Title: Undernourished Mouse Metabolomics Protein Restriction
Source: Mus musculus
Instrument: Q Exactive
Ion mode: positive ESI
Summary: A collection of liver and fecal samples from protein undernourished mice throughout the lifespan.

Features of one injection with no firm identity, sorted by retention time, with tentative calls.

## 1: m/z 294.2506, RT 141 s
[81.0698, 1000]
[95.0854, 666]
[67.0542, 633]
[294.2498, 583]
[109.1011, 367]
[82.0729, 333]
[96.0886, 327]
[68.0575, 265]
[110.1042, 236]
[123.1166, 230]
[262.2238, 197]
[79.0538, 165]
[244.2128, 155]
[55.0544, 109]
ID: Tentatively the lipid FA 18:3 methyl ester (C19H32O2, [M+H]+). The selected precursor is its M+1 isotope peak. Estimated probability 0.50.

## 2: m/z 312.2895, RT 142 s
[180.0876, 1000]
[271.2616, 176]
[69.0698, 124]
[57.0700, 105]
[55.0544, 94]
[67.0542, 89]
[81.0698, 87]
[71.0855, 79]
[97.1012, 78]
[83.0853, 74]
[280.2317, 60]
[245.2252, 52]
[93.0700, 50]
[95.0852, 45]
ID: Ion formula probably C19H38NO2+. Much of the strong signal is not assigned to this ion.

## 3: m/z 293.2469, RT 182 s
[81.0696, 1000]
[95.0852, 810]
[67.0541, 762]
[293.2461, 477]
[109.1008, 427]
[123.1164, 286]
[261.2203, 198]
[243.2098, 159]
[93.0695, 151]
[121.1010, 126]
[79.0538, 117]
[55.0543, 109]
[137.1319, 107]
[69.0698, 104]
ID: Tentatively the lipid FA 18:3 methyl ester (C19H32O2, [M+H]+). Estimated probability 0.84.
Peaks:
- 293.2461: precursor
- 261.2203: C18H29O+ loss of CH4O
- 243.2098: C18H27+ loss of CH6O2
- 137.1319: C10H17+
- 123.1164: C9H15+
- 121.1010: C9H13+
- 109.1008: C8H13+
- 95.0852: C7H11+
- 93.0695: C7H9+
- 81.0696: C6H9+
- 79.0538: C6H7+
- 69.0698: C5H9+
- 67.0541: C5H7+
- 55.0543: C4H7+

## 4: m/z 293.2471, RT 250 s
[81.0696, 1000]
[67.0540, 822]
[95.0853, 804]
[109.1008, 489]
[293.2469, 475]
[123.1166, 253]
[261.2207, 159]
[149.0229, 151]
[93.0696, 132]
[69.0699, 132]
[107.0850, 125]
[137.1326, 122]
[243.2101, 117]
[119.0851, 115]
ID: Tentatively the lipid FA 18:3 methyl ester (C19H32O2, [M+H]+). Estimated probability 0.83.
Peaks:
- 293.2469: precursor
- 261.2207: C18H29O+ loss of CH4O
- 243.2101: C18H27+ loss of CH6O2
- 137.1326: C10H17+
- 123.1166: C9H15+
- 119.0851: C9H11+
- 109.1008: C8H13+
- 107.0850: C8H11+
- 95.0853: C7H11+
- 93.0696: C7H9+
- 81.0696: C6H9+
- 69.0699: C5H9+
- 67.0540: C5H7+

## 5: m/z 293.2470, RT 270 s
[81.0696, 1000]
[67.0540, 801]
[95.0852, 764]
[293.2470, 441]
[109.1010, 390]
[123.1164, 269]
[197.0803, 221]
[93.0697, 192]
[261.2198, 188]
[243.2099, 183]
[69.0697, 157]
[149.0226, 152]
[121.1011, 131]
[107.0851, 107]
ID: Probably FA 18:3 methyl ester, C19H32O2, as [M+H]+. Estimated probability 0.72.
Peaks:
- 293.2470: precursor
- 261.2198: C18H29O+ loss of CH4O
- 243.2099: C18H27+ loss of CH6O2
- 123.1164: C9H15+
- 121.1011: C9H13+
- 109.1010: C8H13+
- 107.0851: C8H11+
- 95.0852: C7H11+
- 93.0697: C7H9+
- 81.0696: C6H9+
- 69.0697: C5H9+
- 67.0540: C5H7+

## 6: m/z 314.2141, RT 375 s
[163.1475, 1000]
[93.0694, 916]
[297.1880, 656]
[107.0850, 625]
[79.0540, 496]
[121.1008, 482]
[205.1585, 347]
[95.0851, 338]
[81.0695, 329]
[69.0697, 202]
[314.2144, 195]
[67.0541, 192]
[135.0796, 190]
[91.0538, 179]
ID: Ion formula probably C17H32NO2S+. Estimated probability 0.78.
Peaks:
- 314.2144: precursor
- 297.1880: C17H29O2S+ loss of NH3
- 205.1585: C14H21O+
- 163.1475: C12H19+
- 135.0796: C9H11O+
- 121.1008: C9H13+
- 107.0850: C8H11+
- 95.0851: C7H11+
- 93.0694: C7H9+
- 91.0538: C7H7+
- 81.0695: C6H9+
- 79.0540: C6H7+
- 69.0697: C5H9+
- 67.0541: C5H7+

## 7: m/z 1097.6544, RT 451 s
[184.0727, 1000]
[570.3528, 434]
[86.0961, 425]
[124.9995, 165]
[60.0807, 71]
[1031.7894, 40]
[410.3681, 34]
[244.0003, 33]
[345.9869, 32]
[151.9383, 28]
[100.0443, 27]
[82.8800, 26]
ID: Fragments with one fitting formula: 86.0961 C5H12N+, 60.0807 C3H10N+.
